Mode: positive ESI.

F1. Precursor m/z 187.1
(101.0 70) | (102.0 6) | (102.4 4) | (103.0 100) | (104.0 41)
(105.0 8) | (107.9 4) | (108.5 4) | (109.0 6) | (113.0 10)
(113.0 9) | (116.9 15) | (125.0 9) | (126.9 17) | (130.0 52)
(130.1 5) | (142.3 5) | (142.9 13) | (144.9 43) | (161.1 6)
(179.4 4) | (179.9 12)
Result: Reads as inorganic or metal-containing ion. This scan alone may not settle the call. Elutes at 1.3 min.

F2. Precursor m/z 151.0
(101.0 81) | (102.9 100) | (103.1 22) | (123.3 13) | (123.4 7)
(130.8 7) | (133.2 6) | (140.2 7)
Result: Reads as inorganic or metal-containing ion. This scan alone may not settle the call. Elutes at 1.3 min.

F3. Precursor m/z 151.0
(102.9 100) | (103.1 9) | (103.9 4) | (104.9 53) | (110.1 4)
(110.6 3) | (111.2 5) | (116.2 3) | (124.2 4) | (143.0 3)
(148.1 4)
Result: Reads as inorganic or metal-containing ion. This scan alone may not settle the call. Elutes at 3.0 min.

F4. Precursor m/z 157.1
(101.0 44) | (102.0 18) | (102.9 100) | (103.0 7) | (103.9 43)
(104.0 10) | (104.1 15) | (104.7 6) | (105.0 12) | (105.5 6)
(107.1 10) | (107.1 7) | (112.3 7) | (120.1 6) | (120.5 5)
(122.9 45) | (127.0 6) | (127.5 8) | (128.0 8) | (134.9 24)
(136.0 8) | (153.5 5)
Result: Tentative composition C6H14NaO3+. This ion alone may not settle the call. Elutes at 3.6 min.

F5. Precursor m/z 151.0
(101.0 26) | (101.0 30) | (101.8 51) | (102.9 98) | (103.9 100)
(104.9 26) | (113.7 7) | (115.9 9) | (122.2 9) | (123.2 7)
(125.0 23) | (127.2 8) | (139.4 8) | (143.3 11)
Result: Reads as inorganic or metal-containing ion. This scan alone may not settle the call. Elutes at 3.8 min.

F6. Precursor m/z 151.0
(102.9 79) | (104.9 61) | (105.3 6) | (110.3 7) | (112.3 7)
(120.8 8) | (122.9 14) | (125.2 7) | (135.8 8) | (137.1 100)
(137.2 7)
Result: Reads as inorganic or metal-containing ion. This scan alone may not settle the call. Elutes at 5.3 min.

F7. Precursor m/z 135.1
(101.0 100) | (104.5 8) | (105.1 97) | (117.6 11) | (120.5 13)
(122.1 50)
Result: Tentative composition C6H15O3+. This scan alone may not settle the call. Elutes at 8.8 min.

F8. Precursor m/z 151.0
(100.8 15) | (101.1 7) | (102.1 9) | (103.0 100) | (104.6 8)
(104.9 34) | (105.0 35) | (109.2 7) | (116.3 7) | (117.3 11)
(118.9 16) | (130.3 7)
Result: Reads as inorganic or metal-containing ion. This scan alone may not settle the call. Elutes at 8.8 min.

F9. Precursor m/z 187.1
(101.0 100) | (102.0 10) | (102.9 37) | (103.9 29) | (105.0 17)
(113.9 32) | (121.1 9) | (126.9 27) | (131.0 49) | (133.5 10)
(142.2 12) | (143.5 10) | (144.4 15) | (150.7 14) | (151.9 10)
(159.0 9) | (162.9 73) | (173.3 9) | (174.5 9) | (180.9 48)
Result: Reads as inorganic or metal-containing ion. This scan alone may not settle the call. Elutes at 10.0 min.

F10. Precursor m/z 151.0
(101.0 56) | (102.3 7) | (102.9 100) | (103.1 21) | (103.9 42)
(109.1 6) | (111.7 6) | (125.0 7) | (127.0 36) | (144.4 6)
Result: Reads as inorganic or metal-containing ion. This scan alone may not settle the call. Elutes at 10.6 min.

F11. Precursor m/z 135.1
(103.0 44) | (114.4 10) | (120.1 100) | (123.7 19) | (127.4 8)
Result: Ion C6H15O3+, likely [M+H]+ of C6H14O3; structure open. This scan alone may not settle the call. Elutes at 10.8 min.
Possible structures for C6H14O3 [M+H]+ (probability): 0.12 Diglyme, COCCOCCOC; 0.04 2-(2-Ethoxyethoxy)ethanol, CCOCCOCCO; 0.03 1,2,6-Hexanetriol, OCCCCC(O)CO; 0.81 other

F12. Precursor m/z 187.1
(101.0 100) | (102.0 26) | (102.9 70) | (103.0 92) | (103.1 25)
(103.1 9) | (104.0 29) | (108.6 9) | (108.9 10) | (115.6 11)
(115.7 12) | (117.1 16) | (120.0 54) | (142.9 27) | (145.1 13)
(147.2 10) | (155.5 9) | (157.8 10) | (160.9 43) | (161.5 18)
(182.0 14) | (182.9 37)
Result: Reads as inorganic or metal-containing ion. This scan alone may not settle the call. Elutes at 10.9 min.

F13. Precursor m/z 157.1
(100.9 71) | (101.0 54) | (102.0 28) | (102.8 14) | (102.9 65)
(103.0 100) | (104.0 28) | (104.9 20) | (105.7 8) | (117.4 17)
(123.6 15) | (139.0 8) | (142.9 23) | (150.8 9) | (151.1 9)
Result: The ion is C6H14NaO3+. This ion alone may not settle the call. Elutes at 10.9 min.

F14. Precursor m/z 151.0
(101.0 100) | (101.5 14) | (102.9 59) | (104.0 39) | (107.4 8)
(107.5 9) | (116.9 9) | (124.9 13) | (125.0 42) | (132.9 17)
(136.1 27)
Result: Reads as inorganic or metal-containing ion. This scan alone may not settle the call. Elutes at 11.3 min.

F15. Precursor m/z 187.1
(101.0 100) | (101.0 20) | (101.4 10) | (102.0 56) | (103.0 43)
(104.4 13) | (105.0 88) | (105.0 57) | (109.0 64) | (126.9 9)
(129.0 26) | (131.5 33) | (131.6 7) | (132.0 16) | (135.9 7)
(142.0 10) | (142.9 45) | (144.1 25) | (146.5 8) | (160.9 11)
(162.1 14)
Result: Reads as inorganic or metal-containing ion. This scan alone may not settle the call. Elutes at 11.4 min.

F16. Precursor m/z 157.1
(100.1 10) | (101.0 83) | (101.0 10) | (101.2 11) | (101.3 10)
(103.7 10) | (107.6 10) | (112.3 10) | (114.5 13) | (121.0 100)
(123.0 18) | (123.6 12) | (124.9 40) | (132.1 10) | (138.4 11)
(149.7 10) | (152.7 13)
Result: The ion is C6H14NaO3+. This ion alone may not settle the call. Elutes at 11.5 min.

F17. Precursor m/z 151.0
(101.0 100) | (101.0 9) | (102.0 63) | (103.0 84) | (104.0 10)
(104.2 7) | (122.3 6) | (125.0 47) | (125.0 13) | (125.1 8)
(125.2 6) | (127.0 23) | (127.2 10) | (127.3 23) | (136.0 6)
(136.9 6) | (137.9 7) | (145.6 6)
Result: Reads as inorganic or metal-containing ion. This scan alone may not settle the call. Elutes at 16.2 min.

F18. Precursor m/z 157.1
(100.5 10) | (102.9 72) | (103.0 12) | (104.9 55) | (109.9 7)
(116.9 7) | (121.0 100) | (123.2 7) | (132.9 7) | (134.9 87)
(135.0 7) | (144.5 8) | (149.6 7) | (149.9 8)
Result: Tentative composition C6H14NaO3+. This ion alone may not settle the call. Elutes at 17.6 min.

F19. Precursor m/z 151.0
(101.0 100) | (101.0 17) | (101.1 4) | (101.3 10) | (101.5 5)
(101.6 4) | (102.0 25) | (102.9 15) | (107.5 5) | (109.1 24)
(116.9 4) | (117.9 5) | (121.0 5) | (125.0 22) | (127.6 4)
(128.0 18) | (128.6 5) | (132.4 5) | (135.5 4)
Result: Reads as inorganic or metal-containing ion. This scan alone may not settle the call. Elutes at 19.1 min.

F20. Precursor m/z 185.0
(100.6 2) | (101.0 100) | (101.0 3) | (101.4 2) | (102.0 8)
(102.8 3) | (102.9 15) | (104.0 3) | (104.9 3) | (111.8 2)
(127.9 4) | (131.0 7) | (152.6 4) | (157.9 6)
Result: Reads as inorganic or metal-containing ion. This scan alone may not settle the call. Elutes at 20.1 min.

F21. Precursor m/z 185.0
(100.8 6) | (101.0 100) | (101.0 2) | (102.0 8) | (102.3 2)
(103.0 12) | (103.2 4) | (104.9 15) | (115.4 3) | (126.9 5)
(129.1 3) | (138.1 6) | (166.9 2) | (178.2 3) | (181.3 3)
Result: Reads as inorganic or metal-containing ion. This scan alone may not settle the call. Elutes at 20.5 min.

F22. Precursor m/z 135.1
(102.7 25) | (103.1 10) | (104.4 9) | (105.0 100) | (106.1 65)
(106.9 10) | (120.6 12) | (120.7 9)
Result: Tentative composition C6H15O3+. This scan alone may not settle the call. Elutes at 22.6 min.

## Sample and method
Acquired on: 6530 QTOF/MS
Sample metadata: run type: blank
Title: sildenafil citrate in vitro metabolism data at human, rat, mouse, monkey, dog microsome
